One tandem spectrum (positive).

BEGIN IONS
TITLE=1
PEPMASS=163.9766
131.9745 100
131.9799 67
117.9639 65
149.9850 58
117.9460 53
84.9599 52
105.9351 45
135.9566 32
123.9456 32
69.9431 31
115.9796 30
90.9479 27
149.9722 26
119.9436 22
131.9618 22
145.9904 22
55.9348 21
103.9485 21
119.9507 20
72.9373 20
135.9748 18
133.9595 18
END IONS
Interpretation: Reads as inorganic or metal-containing ion. tR 1528 s.

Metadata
Instrument: Q Exactive HF
This injection: method: LC-HRMS Q Exactive HF, positive mode; setting: river, Luxembourg monitoring; extract: solid-phase extraction (HLB disk), acetonitrile/water 10:90; material: river surface water
Project: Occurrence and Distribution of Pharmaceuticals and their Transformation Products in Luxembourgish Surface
